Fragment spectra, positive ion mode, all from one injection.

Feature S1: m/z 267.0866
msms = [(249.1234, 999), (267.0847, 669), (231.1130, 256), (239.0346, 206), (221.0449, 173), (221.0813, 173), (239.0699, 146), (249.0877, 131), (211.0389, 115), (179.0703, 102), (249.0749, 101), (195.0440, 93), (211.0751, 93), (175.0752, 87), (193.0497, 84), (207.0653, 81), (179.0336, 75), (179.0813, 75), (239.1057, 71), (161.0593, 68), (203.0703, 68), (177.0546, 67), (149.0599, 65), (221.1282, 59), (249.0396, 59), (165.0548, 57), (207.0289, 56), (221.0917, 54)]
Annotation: Ion formula probably C13H15O6+. RT 214 s.

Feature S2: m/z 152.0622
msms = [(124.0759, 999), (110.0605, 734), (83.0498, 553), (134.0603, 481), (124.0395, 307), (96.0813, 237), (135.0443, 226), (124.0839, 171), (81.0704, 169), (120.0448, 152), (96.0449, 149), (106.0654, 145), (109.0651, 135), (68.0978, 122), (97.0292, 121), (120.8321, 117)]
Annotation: Unknown. RT 200 s.

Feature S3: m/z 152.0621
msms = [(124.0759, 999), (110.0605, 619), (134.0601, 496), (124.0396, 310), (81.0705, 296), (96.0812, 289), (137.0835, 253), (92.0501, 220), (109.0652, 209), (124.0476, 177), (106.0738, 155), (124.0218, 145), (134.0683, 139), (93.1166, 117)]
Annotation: No annotation. RT 208 s.

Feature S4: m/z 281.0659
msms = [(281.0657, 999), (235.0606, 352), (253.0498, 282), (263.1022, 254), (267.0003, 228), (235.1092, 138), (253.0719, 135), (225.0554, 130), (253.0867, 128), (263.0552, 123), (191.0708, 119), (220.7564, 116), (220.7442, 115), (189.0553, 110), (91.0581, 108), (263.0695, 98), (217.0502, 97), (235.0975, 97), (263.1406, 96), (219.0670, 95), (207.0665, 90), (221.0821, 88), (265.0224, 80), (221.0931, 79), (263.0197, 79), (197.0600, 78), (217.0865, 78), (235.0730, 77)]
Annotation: Ion formula probably C13H13O7+. RT 197 s.

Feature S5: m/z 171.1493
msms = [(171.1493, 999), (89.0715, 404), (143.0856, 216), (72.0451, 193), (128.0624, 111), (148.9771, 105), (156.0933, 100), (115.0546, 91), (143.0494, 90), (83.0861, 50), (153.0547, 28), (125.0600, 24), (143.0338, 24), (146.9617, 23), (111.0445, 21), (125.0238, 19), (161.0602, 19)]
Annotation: Tentatively 3-Cyclohexyl-1,1-dimethylurea, CN(C)C(=O)NC1CCCCC1 (C9H18N2O, [M+H]+). RT 192 s.

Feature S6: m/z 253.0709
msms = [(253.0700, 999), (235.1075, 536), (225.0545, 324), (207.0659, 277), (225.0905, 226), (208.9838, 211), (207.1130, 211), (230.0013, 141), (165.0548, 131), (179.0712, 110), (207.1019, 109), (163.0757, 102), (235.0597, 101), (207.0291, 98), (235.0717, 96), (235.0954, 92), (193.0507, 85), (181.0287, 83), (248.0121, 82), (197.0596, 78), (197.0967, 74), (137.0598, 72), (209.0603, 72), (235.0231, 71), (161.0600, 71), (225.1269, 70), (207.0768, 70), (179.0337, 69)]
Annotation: Losses from the precursor: CH2O2 to 207.0659, C2H6O to 207.0291, C2H4O2 to 193.0507, C2H2O3 to 179.0712. RT 214 s.

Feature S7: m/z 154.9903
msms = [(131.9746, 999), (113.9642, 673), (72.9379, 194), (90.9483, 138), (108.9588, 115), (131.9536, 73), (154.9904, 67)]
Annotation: Likely inorganic or metal-containing ion. (p = 0.80). RT 190 s.

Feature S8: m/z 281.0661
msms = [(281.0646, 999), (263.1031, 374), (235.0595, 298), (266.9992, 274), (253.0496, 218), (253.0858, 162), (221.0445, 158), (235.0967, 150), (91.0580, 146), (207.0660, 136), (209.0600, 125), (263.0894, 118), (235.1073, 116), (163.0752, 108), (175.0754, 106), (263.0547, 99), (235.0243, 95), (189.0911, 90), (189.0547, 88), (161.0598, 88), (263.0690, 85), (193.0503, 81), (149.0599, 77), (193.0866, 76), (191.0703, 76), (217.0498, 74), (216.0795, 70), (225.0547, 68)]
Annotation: Losses from the precursor: C2H6O to 235.0243, CH2O2 + H2O to 217.0498, C2H2O3 to 207.0660. RT 190 s.

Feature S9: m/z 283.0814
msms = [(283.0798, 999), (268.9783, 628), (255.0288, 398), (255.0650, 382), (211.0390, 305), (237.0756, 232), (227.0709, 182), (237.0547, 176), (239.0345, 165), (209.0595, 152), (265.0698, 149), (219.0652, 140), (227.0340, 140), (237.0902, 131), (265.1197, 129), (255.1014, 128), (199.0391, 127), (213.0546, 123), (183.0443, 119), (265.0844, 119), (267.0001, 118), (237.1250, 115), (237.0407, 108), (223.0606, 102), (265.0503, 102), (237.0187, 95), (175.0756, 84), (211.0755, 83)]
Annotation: Losses from the precursor: C2H6O to 237.0407, C2H4O2 to 223.0606, CH2O2 + H2O to 219.0652. RT 204 s.

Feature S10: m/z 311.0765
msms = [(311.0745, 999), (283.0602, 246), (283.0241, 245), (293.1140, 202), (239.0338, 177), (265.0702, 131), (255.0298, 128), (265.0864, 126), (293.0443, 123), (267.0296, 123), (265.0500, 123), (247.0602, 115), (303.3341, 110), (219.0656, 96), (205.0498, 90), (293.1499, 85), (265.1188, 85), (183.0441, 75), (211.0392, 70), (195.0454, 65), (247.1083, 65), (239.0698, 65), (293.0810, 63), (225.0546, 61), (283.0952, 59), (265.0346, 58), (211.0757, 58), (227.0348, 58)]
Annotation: Losses from the precursor: C2H6O to 265.0346. RT 201 s.

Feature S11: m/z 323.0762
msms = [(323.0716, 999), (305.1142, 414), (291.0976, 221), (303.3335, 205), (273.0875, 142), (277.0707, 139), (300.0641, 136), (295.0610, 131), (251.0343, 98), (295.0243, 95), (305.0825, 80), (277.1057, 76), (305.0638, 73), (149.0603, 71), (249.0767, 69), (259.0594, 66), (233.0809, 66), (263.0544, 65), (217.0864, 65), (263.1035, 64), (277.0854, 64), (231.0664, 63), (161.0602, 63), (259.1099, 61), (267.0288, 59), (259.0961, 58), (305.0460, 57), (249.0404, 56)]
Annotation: Ion formula probably C15H15O8+. RT 198 s.

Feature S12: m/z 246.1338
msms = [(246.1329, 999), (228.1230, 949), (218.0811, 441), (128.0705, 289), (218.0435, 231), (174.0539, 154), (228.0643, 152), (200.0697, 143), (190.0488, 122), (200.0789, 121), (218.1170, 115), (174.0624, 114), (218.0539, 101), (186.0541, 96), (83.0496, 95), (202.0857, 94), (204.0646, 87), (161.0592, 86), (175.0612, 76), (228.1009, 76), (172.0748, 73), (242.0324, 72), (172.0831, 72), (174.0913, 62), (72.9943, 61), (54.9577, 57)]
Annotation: Ion formula probably C11H20NO5+. RT 215 s.

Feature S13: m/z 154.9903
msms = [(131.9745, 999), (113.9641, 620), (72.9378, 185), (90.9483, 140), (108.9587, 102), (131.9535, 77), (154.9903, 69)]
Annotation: Likely inorganic or metal-containing ion. (p = 0.80). RT 201 s.

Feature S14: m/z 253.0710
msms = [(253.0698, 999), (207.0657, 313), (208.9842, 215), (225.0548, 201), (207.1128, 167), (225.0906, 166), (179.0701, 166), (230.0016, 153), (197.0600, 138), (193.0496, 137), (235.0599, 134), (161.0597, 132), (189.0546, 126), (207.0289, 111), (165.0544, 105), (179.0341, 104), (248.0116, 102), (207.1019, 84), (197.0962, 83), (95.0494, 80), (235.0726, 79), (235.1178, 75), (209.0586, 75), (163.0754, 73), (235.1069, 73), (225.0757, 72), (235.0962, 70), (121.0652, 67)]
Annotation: Losses from the precursor: CH2O2 to 207.0657, C2H6O to 207.0289, C2H4O2 to 193.0496, CH2O2 + H2O to 189.0546. Low-mass fragments fit 121.0652 C8H9O+, 95.0494 C6H7O+. RT 194 s.

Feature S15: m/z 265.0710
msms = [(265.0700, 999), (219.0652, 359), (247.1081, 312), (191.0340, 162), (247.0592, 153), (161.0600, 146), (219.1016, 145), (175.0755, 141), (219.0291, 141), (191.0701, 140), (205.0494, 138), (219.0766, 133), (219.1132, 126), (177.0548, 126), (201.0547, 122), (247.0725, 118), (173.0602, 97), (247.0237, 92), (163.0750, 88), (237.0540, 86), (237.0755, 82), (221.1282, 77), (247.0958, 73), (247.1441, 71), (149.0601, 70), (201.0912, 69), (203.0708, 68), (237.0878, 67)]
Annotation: Ion formula probably C13H13O6+. (p = 0.84). RT 217 s.
Annotated peaks: 149.0601 C9H9O2+; 161.0600 C10H9O2+; 173.0602 C11H9O2+ loss of C2H4O4; 175.0755 C11H11O2+ loss of C2H2O4; 177.0548 C10H9O3+ loss of C3H4O3; 191.0340 C10H7O4+ loss of C3H6O2; 191.0701 C11H11O3+ loss of C2H2O3; 201.0547 C12H9O3+ loss of CH2O2 + H2O; 203.0708 C12H11O3+ loss of CH2O3; 205.0494 C11H9O4+ loss of C2H4O2; 219.0291 C11H7O5+ loss of C2H6O; 219.0652 C12H11O4+ loss of CH2O2; 265.0700 precursor

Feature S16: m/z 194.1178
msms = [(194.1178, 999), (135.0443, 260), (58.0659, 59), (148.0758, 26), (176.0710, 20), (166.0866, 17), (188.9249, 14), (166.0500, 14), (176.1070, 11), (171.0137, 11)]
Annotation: [M]+ of C11H16NO2; a weak lead is (4-carboxyphenyl)methyl-trimethylazanium, C[N+](C)(C)Cc1ccc(C(=O)O)cc1 or something close to it. (p = 0.51). RT 213 s.
Annotated peaks: 58.0659 C3H8N+; 135.0443 C8H7O2+ loss of C3H9N; 148.0758 C9H10NO+ loss of C2H6O; 166.0866 C9H12NO2+ loss of C2H4; 176.1070 C11H14NO+ loss of H2O; 194.1178 precursor
Ranked candidates for C11H16NO2 [M]+: (4-carboxyphenyl)methyl-trimethylazanium, C[N+](C)(C)Cc1ccc(C(=O)O)cc1 33%; (3-carboxyphenyl)methyl-trimethylazanium, C[N+](C)(C)Cc1cccc(C(=O)O)c1 6%; other 61%

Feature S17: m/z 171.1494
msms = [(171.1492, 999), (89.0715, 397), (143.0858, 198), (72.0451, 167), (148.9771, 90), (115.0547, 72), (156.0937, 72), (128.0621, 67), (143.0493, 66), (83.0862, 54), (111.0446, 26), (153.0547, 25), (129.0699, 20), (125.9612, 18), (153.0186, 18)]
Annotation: Tentatively 3-Cyclohexyl-1,1-dimethylurea, CN(C)C(=O)NC1CCCCC1 (C9H18N2O, [M+H]+). (p = 0.54). RT 200 s.
Annotated peaks: 72.0451 C3H6NO+ loss of C6H13N; 83.0862 C6H11+ loss of C3H8N2O; 89.0715 C3H9N2O+ loss of C6H10; 171.1492 precursor
Ranked candidates for C9H18N2O [M+H]+: 3-Cyclohexyl-1,1-dimethylurea, CN(C)C(=O)NC1CCCCC1 54%; other 46%

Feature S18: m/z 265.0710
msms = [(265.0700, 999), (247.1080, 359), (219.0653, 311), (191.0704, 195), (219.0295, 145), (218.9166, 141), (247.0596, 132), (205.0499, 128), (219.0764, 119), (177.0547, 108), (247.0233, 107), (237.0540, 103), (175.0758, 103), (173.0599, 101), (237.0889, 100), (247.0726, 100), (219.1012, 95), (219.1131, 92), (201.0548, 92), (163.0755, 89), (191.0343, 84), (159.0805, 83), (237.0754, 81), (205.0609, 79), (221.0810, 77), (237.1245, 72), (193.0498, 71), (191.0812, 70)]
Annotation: Losses from the precursor: CH2O2 to 219.0653, C2H6O to 219.0295, C2H4O2 to 205.0499, C2H2O3 to 191.0704. RT 197 s.

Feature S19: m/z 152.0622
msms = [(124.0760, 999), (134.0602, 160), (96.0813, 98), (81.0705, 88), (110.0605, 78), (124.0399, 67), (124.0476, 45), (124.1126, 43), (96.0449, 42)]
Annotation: Unknown. RT 193 s.

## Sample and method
Acquired on: Orbitrap QExactive HF
Preparation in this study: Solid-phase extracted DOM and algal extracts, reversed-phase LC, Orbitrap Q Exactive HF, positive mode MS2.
Sample metadata: material: Suwannee River NOM reference standard; run type: standard
Project: DOM Interlab-LCMS 2021 - lab15
Tags: DOM, Interlab Study
